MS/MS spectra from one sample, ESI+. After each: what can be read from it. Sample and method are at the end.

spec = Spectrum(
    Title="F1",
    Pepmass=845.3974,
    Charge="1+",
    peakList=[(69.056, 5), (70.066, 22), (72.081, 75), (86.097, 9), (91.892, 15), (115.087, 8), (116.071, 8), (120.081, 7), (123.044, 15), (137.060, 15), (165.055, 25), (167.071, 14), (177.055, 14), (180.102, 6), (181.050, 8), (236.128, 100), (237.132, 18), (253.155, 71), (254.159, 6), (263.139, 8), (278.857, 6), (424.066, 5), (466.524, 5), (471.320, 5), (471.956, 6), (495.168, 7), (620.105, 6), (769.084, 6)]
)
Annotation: Low-mass fragments fit 167.071 C9H11O3+, 137.060 C8H9O2+, 123.044 C7H7O2+, 120.081 C8H10N+, 116.071 C5H10NO2+, 115.087 C5H11N2O+, 86.097 C5H12N+, 72.081 C4H10N+, 70.066 C4H8N+. Commonly read as 70.066 (proline immonium), though other structures fit. Retention 3.1 min.

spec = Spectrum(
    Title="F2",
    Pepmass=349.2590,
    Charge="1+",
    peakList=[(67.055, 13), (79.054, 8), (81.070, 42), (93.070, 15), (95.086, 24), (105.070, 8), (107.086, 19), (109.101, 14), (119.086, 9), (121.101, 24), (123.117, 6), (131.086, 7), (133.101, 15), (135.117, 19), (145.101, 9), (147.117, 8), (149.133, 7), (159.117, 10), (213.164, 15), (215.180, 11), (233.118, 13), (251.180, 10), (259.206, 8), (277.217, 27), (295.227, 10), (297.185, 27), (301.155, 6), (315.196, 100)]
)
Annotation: Best ion formula, uncertain: C18H37O6+. This ion alone may not settle the call. Retention 3.1 min.
Peak formulas, by exact mass: 295.227: C18H31O3+ loss of 3 H2O | 277.217: C18H29O2+ loss of H8O4 | 259.206: C18H27O+ loss of H10O5 | 215.180: C16H23+ | 159.117: C12H15+ | 149.133: C11H17+ | 147.117: C11H15+ | 145.101: C11H13+ | 135.117: C10H15+ | 133.101: C10H13+ | 131.086: C10H11+ | 123.117: C9H15+ | 119.086: C9H11+ | 109.101: C8H13+ | 107.086: C8H11+ | 105.070: C8H9+ | 95.086: C7H11+ | 93.070: C7H9+ | 81.070: C6H9+ | 79.054: C6H7+ | 67.055: C5H7+

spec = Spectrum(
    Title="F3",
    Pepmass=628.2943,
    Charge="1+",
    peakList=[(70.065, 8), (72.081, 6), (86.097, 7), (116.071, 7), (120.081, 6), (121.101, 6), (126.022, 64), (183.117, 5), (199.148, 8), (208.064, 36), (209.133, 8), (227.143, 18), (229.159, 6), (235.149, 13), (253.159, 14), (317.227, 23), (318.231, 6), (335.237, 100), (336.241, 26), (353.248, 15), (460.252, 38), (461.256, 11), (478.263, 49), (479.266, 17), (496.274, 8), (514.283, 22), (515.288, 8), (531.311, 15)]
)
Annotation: Best ion formula, uncertain: C26H50N3O10S2+. This ion alone may not settle the call. Retention 3.1 min.
Peak formulas, by exact mass: 531.311: C26H47N2O7S+ loss of H3NO3S | 460.252: C18H42N3O6S2+ | 229.159: C16H21O+ | 227.143: C16H19O+ | 208.064: C7H14NO4S+ | 199.148: C15H19+ | 183.117: C14H15+ | 126.022: C2H8NO3S+ | 120.081: C8H10N+ | 116.071: C5H10NO2+ | 86.097: C5H12N+ | 72.081: C4H10N+ | 70.065: C4H8N+

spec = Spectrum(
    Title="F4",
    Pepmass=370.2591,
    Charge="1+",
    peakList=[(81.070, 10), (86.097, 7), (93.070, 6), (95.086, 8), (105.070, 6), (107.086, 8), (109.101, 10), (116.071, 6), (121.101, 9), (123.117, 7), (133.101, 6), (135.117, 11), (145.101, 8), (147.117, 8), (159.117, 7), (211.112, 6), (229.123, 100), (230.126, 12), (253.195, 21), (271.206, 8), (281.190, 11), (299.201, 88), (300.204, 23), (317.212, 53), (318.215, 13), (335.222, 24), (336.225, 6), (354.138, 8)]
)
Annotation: Ion C20H36NO5+, likely [M+NH4]+ of C20H32O5; structure open. Retention 3.1 min.
Peak formulas, by exact mass: 335.222: C20H31O4+ loss of H2O + NH3 | 317.212: C20H29O3+ loss of 2 H2O + NH3 | 299.201: C20H27O2+ loss of H9NO3 | 281.190: C20H25O+ loss of H11NO4 | 271.206: C19H27O+ loss of CH9NO4 | 253.195: C19H25+ | 159.117: C12H15+ | 147.117: C11H15+ | 145.101: C11H13+ | 135.117: C10H15+ | 133.101: C10H13+ | 123.117: C9H15+ | 109.101: C8H13+ | 107.086: C8H11+ | 105.070: C8H9+ | 95.086: C7H11+ | 93.070: C7H9+ | 81.070: C6H9+

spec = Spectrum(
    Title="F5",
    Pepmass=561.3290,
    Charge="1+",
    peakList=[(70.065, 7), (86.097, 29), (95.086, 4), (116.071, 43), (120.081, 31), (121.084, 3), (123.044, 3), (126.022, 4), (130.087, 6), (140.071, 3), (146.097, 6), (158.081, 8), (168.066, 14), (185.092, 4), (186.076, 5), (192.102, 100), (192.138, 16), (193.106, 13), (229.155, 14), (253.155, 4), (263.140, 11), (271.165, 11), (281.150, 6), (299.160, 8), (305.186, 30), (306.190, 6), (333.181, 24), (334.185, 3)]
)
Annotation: Best ion formula, uncertain: C29H45N4O7+. Retention 3.1 min.
Peak formulas, by exact mass: 333.181: C18H25N2O4+ | 305.186: C17H25N2O3+ | 299.160: C14H23N2O5+ | 281.150: C14H21N2O4+ | 271.165: C13H23N2O4+ | 263.140: C14H19N2O3+ | 229.155: C11H21N2O3+ | 192.138: C12H18NO+ | 192.102: C11H14NO2+ | 186.076: C8H12NO4+ | 185.092: C8H13N2O3+ | 168.066: C8H10NO3+ | 158.081: C7H12NO3+ | 146.097: C10H12N+ | 130.087: C6H12NO2+ | 120.081: C8H10N+ | 116.071: C5H10NO2+ | 86.097: C5H12N+ | 70.065: C4H8N+

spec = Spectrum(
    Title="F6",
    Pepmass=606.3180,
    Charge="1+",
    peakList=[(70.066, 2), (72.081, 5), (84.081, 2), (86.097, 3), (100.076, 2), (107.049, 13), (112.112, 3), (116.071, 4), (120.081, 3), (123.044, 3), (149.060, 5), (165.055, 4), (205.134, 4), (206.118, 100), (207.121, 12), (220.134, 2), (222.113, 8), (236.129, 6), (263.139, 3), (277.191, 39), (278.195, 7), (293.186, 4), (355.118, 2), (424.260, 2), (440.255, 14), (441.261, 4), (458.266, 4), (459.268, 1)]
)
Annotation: Best ion formula, uncertain: C34H44N3O7+. Retention 3.2 min.
Peak formulas, by exact mass: 458.266: C25H36N3O5+ | 440.255: C25H34N3O4+ | 277.191: C16H25N2O2+ | 236.129: C13H18NO3+ | 222.113: C12H16NO3+ | 206.118: C12H16NO2+ | 149.060: C9H9O2+ | 116.071: C5H10NO2+ | 107.049: C7H7O+ | 72.081: C4H10N+
Ranked candidates for C34H43N3O7 [M+H]+: O=C(CCc1ccc(O)cc1)NCCCCN(CCCNC(=O)CCc1ccc(O)cc1)C(=O)CCc1ccc(O)c(O)c1 (in silico): 0.06 | O=C(CCc1ccc(O)c(O)c1)NCCCCN(CCCNC(=O)CCc1ccc(O)cc1)C(=O)CCc1ccc(O)cc1 (in silico): 0.04 | not listed: 0.90

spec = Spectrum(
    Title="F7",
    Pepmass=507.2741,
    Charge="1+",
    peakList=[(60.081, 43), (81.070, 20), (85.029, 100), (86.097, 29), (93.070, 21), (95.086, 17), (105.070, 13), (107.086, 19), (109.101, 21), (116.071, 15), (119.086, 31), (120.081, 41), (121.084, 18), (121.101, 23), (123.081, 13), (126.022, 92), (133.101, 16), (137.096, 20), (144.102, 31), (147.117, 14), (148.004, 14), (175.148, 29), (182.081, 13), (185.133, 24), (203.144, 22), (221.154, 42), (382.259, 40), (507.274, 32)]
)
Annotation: Ion C23H43N2O8S+, likely [M+H]+ of C23H42N2O8S; structure open. Retention 3.2 min.
Peak formulas, by exact mass: 507.274: precursor | 382.259: C21H36NO5+ | 221.154: C14H21O2+ | 203.144: C14H19O+ | 185.133: C14H17+ | 182.081: C9H12NO3+ | 175.148: C13H19+ | 147.117: C11H15+ | 144.102: C7H14NO2+ | 137.096: C9H13O+ | 133.101: C10H13+ | 126.022: C2H8NO3S+ | 123.081: C8H11O+ | 120.081: C8H10N+ | 119.086: C9H11+ | 116.071: C5H10NO2+ | 109.101: C8H13+ | 107.086: C8H11+ | 105.070: C8H9+ | 95.086: C7H11+ | 93.070: C7H9+ | 86.097: C5H12N+ | 85.029: C4H5O2+ | 81.070: C6H9+ | 60.081: C3H10N+
Ranked candidates for C23H42N2O8S [M+H]+: C[N+](C)(C)CC(CC(=O)[O-])OC(=O)CCCCCCCC=CCCCC(=O)NCCS(=O)(=O)O (in silico): 0.11 | not listed: 0.89

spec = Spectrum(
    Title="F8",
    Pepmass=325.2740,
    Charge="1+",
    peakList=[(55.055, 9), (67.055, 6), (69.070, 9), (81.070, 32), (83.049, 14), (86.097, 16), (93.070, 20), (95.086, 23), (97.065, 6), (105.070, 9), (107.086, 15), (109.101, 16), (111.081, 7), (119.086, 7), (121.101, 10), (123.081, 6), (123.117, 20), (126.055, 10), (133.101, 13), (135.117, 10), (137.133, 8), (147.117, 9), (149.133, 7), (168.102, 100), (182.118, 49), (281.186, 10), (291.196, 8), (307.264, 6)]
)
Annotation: Low-mass fragments fit 149.133 C11H17+, 137.133 C10H17+, 135.117 C10H15+, 123.117 C9H15+, 123.081 C8H11O+, 119.086 C9H11+, 111.081 C7H11O+, 109.101 C8H13+, 107.086 C8H11+, 105.070 C8H9+, 97.065 C6H9O+, 95.086 C7H11+, 93.070 C7H9+, 86.097 C5H12N+, 83.049 C5H7O+, 81.070 C6H9+, 69.070 C5H9+, 67.055 C5H7+, 55.055 C4H7+. Commonly read as 86.097 (leucine or isoleucine immonium), though other structures fit. Retention 3.2 min.

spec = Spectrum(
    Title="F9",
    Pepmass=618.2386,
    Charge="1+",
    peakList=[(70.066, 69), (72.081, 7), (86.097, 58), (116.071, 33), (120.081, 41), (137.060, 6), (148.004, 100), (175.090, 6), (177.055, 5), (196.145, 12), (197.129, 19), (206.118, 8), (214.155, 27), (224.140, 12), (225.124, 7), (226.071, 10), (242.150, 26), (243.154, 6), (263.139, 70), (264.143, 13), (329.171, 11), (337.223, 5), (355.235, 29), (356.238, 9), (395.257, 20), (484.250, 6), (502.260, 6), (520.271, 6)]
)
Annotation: Ion C26H45NNaO10S2+, likely [M+Na]+ of C26H45NO10S2; structure open. Class: Steroids and steroid derivatives. A better scan would help confirm this. Retention 3.2 min.
Peak formulas, by exact mass: 520.271: C26H43NNaO6S+ loss of H2O4S | 206.118: C12H16NO2+ | 177.055: C10H9O3+ | 137.060: C8H9O2+ | 120.081: C8H10N+ | 116.071: C5H10NO2+ | 86.097: C5H12N+ | 72.081: C4H10N+ | 70.066: C4H8N+
Ranked candidates for C26H45NO10S2 [M+Na]+: 3-Sulfocholyltaurine, CC(CCC(=O)NCCS(=O)(=O)O)C1CCC2C3C(O)CC4CC(OS(=O)(=O)O)CCC4(C)C3CC(O)C12C: 0.08 | CC(CCC(=O)NCCS(=O)(=O)O)C1CCC2C3C(OS(=O)(=O)O)C(O)C4CC(O)CCC4(C)C3CCC12C: 0.04 | CC(CCC(=O)NCCS(=O)(=O)O)C1CCC2C3C(OS(=O)(=O)O)CC4CC(O)CCC4(C)C3CC(O)C12C: 0.03 | not listed: 0.85

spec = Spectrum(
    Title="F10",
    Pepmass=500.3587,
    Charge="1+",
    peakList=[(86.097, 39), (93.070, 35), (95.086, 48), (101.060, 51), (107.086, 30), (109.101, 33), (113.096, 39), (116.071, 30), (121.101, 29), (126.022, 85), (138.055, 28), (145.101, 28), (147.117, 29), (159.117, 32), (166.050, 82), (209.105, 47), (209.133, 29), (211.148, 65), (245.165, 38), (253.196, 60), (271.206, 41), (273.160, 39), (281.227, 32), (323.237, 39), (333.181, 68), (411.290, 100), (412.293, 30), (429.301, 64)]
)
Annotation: Best ion formula, uncertain: C27H50NO7+. Retention 3.2 min.
Peak formulas, by exact mass: 429.301: C27H41O4+ loss of H9NO3 | 411.290: C27H39O3+ loss of H11NO4 | 271.206: C19H27O+ | 253.196: C19H25+ | 211.148: C16H19+ | 209.133: C16H17+ | 209.105: C11H15NO3+• | 166.050: C8H8NO3+ | 159.117: C12H15+ | 147.117: C11H15+ | 145.101: C11H13+ | 113.096: C7H13O+ | 109.101: C8H13+ | 107.086: C8H11+ | 101.060: C5H9O2+ | 95.086: C7H11+ | 93.070: C7H9+

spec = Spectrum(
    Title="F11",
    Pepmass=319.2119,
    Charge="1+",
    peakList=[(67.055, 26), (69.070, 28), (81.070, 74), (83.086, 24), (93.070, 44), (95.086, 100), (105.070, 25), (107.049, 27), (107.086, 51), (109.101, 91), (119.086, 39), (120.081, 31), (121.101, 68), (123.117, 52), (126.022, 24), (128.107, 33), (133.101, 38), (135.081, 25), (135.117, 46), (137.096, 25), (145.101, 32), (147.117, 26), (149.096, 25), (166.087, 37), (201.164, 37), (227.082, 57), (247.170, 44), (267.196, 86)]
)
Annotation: Low-mass fragments fit 166.087 C9H12NO2+, 128.107 C7H14NO+, 123.117 C9H15+, 120.081 C8H10N+, 119.086 C9H11+, 109.101 C8H13+, 107.086 C8H11+, 107.049 C7H7O+, 105.070 C8H9+, 95.086 C7H11+, 93.070 C7H9+, 83.086 C6H11+, 81.070 C6H9+, 69.070 C5H9+, 67.055 C5H7+. Commonly read as 120.081 (phenylalanine immonium), though other structures fit. Retention 3.2 min.

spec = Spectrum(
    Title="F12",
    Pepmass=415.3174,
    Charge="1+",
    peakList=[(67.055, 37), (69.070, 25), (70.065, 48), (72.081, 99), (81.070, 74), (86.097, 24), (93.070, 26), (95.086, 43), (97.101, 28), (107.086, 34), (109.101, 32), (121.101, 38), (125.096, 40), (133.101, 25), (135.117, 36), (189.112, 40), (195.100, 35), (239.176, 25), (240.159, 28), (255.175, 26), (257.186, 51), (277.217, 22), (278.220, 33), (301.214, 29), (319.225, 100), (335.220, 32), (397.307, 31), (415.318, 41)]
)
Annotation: Ion C22H43N2O5+, likely [M+H]+ of C22H42N2O5; structure open. A better scan would help confirm this. Retention 3.2 min.
Peak formulas, by exact mass: 415.318: precursor | 397.307: C22H41N2O4+ loss of H2O | 257.186: C13H25N2O3+ | 240.159: C13H22NO3+ | 239.176: C13H23N2O2+ | 189.112: C9H17O4+ | 135.117: C10H15+ | 133.101: C10H13+ | 125.096: C8H13O+ | 109.101: C8H13+ | 107.086: C8H11+ | 97.101: C7H13+ | 95.086: C7H11+ | 93.070: C7H9+ | 86.097: C5H12N+ | 81.070: C6H9+ | 72.081: C4H10N+ | 70.065: C4H8N+ | 69.070: C5H9+ | 67.055: C5H7+

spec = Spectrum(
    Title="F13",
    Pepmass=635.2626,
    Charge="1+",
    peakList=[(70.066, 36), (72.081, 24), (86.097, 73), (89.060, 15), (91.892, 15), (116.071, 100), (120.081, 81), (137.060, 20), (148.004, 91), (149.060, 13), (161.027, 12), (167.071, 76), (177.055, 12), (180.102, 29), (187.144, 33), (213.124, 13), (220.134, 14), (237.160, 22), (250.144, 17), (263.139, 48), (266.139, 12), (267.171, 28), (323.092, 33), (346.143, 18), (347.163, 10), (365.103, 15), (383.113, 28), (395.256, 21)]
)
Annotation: Best ion formula, uncertain: C26H48N2NaO10S2+. This ion alone may not settle the call. Retention 3.2 min.
Peak formulas, by exact mass: 346.143: C22H20NO3+ | 267.171: C14H23N2O3+ | 266.139: C14H20NO4+ | 263.139: C14H19N2O3+ | 250.144: C14H20NO3+ | 237.160: C13H21N2O2+ | 220.134: C13H18NO2+ | 213.124: C10H17N2O3+ | 187.144: C9H19N2O2+ | 180.102: C10H14NO2+ | 177.055: C10H9O3+ | 167.071: C9H11O3+ | 161.027: C6H9O3S+ | 149.060: C9H9O2+ | 137.060: C8H9O2+ | 120.081: C8H10N+ | 116.071: C5H10NO2+ | 89.060: C4H9O2+ | 86.097: C5H12N+ | 72.081: C4H10N+ | 70.066: C4H8N+

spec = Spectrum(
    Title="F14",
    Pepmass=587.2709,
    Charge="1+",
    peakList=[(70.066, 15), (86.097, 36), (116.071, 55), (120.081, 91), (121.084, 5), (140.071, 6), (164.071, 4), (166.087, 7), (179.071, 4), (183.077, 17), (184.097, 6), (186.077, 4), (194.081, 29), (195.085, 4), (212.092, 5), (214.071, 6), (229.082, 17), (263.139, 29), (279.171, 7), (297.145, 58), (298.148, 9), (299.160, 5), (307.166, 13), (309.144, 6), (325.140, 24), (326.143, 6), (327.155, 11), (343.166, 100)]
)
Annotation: Low-mass fragments fit 166.087 C9H12NO2+, 140.071 C7H10NO2+, 120.081 C8H10N+, 116.071 C5H10NO2+, 86.097 C5H12N+, 70.066 C4H8N+. Commonly read as 120.081 (phenylalanine immonium), 86.097 (leucine or isoleucine immonium), 70.066 (proline immonium), though other structures fit. Retention 3.2 min.

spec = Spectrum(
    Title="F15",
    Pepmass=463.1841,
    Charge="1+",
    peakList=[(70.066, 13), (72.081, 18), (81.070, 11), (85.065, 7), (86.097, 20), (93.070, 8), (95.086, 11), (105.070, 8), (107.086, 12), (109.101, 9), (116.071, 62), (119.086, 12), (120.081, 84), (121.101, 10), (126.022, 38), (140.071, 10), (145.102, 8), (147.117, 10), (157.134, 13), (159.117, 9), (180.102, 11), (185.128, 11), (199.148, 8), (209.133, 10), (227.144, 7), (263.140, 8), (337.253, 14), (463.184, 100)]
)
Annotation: Likely Diferuloyl putrescine, COc1cc(C=CC(=O)NCCCCNC(=O)C=Cc2ccc(O)c(OC)c2)ccc1O (C24H28N2O6, [M+Na]+). Class: Cinnamic acids and derivatives. This ion alone may not settle the call. Retention 3.2 min.
Peak formulas, by exact mass: 463.184: precursor | 263.140: C14H19N2O3+ | 227.144: C16H19O+ | 209.133: C16H17+ | 199.148: C15H19+ | 180.102: C10H14NO2+ | 159.117: C12H15+ | 157.134: C8H17N2O+ | 147.117: C11H15+ | 145.102: C11H13+ | 140.071: C7H10NO2+ | 120.081: C8H10N+ | 119.086: C9H11+ | 116.071: C5H10NO2+ | 109.101: C8H13+ | 107.086: C8H11+ | 105.070: C8H9+ | 95.086: C7H11+ | 93.070: C7H9+ | 86.097: C5H12N+ | 85.065: C5H9O+ | 81.070: C6H9+ | 72.081: C4H10N+ | 70.066: C4H8N+

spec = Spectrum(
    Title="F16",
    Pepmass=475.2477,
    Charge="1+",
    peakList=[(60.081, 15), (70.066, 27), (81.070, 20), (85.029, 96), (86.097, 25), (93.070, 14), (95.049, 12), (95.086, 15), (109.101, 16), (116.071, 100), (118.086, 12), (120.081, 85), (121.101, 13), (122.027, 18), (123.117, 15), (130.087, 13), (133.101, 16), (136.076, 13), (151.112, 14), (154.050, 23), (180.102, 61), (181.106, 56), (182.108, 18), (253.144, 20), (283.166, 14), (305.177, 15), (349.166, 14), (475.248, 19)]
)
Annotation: Ion C22H39N2O7S+, likely [M+H]+ of C22H38N2O7S; structure open. A better scan would help confirm this. Retention 3.2 min.
Peak formulas, by exact mass: 475.248: precursor | 349.166: C19H25O6+ | 283.166: C14H23N2O4+ | 253.144: C14H21O4+ | 181.106: C11H17S+ | 180.102: C10H14NO2+ | 154.050: C7H8NO3+ | 151.112: C10H15O+ | 136.076: C8H10NO+ | 133.101: C10H13+ | 130.087: C6H12NO2+ | 123.117: C9H15+ | 122.027: C3H8NO2S+ | 120.081: C8H10N+ | 118.086: C5H12NO2+ | 116.071: C5H10NO2+ | 109.101: C8H13+ | 95.086: C7H11+ | 95.049: C6H7O+ | 93.070: C7H9+ | 86.097: C5H12N+ | 85.029: C4H5O2+ | 81.070: C6H9+ | 70.066: C4H8N+ | 60.081: C3H10N+
Ranked candidates for C22H38N2O7S [M+H]+: CCCCCC=CC(CC(=O)OC(CC(=O)[O-])C[N+](C)(C)C)SCC(NC(C)=O)C(=O)O (in silico): 0.11 | not listed: 0.89

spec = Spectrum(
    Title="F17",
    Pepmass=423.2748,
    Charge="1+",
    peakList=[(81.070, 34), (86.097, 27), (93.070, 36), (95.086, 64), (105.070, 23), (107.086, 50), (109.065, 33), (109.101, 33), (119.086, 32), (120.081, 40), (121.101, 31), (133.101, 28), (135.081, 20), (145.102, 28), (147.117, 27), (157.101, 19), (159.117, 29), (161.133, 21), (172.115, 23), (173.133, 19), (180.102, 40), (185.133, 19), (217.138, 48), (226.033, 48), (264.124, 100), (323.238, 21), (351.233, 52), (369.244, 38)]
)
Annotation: Mass differences fit 3 H2O to 369.244. Low-mass fragments fit 173.133 C13H17+, 161.133 C12H17+, 159.117 C12H15+, 157.101 C12H13+, 147.117 C11H15+, 145.102 C11H13+, 135.081 C9H11O+, 133.101 C10H13+, 120.081 C8H10N+, 119.086 C9H11+, 109.101 C8H13+, 109.065 C7H9O+, 107.086 C8H11+, 105.070 C8H9+, 95.086 C7H11+, 93.070 C7H9+, 86.097 C5H12N+, 81.070 C6H9+. Commonly read as 120.081 (phenylalanine immonium), 86.097 (leucine or isoleucine immonium), though other structures fit. Retention 3.3 min.

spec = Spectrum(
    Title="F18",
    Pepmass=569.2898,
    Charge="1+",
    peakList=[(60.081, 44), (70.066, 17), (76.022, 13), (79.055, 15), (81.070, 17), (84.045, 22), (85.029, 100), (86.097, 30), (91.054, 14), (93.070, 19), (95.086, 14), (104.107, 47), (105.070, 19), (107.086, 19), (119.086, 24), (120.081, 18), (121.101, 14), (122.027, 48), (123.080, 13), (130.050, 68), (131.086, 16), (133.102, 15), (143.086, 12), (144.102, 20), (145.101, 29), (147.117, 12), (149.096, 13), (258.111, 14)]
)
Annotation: Ranked ion formulas (unconfirmed): C28H45N2O8S+ (100% of fragment height). Assuming C28H45N2O8S+: assigned ions: 149.096 C10H13O+, 147.117 C11H15+, 145.101 C11H13+, 144.102 C7H14NO2+, 143.086 C11H11+, 133.102 C10H13+, 131.086 C10H11+, 130.050 C5H8NO3+, 123.080 C8H11O+, 122.027 C3H8NO2S+, 120.081 C8H10N+, 119.086 C9H11+, 107.086 C8H11+, 105.070 C8H9+, 104.107 C5H14NO+, 95.086 C7H11+, 93.070 C7H9+, 91.054 C7H7+, 86.097 C5H12N+, 85.029 C4H5O2+, 84.045 C4H6NO+, 81.070 C6H9+, 79.055 C6H7+, 76.022 C2H6NS+, 70.066 C4H8N+, 60.081 C3H10N+. Retention 3.3 min.

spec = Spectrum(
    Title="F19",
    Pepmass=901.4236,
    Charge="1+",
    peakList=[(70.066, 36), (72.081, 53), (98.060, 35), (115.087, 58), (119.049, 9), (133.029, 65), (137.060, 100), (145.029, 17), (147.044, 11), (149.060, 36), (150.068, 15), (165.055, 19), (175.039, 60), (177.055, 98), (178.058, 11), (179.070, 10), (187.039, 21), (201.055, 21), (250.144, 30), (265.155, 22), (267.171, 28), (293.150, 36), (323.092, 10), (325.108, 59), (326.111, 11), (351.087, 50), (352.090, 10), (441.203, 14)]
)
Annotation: Low-mass fragments fit 137.060 C8H9O2+, 115.087 C5H11N2O+, 98.060 C5H8NO+, 72.081 C4H10N+, 70.066 C4H8N+. Commonly read as 70.066 (proline immonium), though other structures fit. Retention 3.3 min.

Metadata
Organism: Mus musculus
Mass spectrometer: Q Exactive
This injection: method: C18 positive mode DDA Q Exactive; material: feces
Data set: Maternal Infant Mouse Antibiotics
